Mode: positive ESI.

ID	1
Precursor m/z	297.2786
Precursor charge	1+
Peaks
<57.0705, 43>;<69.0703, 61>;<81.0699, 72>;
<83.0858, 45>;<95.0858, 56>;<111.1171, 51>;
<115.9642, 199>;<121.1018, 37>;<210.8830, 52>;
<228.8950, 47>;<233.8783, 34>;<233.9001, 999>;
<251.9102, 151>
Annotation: Fragments with one fitting formula: 111.1171 C8H15+, 95.0858 C7H11+, 81.0699 C6H9+, 69.0703 C5H9+. RT 8.0 min.

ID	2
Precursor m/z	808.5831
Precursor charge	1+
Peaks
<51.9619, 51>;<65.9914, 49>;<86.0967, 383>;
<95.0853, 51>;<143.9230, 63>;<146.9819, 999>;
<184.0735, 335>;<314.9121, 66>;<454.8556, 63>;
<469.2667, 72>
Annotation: Likely formula C44H84NO8P ([M+Na]+, ion C44H84NNaO8P+). Class: Glycerophospholipids. Estimated probability 0.82. RT 8.2 min.
Assigned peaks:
146.9819 C2H5NaO4P+
95.0853 C7H11+
86.0967 C5H12N+

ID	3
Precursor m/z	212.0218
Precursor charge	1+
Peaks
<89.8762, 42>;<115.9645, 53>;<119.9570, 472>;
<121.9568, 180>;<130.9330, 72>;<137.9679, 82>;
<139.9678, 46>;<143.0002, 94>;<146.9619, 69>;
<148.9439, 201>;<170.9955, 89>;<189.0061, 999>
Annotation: Reads as inorganic or metal-containing ion. Estimated probability 0.80. RT 8.3 min.

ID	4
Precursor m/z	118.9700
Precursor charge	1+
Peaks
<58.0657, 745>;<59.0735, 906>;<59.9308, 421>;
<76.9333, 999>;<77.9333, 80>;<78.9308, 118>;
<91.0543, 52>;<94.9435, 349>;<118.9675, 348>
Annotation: Reads as inorganic or metal-containing ion. Estimated probability 0.80. RT 8.6 min.

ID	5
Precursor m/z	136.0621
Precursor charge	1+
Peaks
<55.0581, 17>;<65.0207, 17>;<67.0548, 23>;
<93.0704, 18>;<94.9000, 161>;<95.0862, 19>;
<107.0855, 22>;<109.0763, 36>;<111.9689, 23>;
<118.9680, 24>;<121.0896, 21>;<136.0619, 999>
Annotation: Ion formula probably C5H6N5+. RT 8.7 min.

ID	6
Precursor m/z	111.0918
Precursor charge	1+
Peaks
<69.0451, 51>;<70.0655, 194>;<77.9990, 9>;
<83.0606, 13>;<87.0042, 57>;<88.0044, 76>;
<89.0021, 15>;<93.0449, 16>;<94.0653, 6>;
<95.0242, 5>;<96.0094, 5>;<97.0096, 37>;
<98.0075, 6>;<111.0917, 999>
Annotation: Composition C6H11N2+; not identified further. This scan alone may not settle the call. Estimated probability 0.98. RT 11.8 min.
Assigned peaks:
111.0917 C6H11N2+ (precursor)
83.0606 C4H7N2+
70.0655 C4H8N+
69.0451 C3H5N2+

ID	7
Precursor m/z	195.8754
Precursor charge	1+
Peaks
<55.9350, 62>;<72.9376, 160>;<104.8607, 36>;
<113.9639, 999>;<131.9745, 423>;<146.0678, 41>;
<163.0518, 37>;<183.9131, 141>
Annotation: Reads as inorganic or metal-containing ion. Estimated probability 0.80. RT 12.5 min.

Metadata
Organism or sample type: Mus musculus
MS platform: Q Exactive
Material: adrenal gland
Sex: female
Method: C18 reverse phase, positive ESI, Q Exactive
Extract: methanol-water (1:1)
Title: ABX 3D Mouse Plates 17-21
Keywords: Antibiotics, mouse models
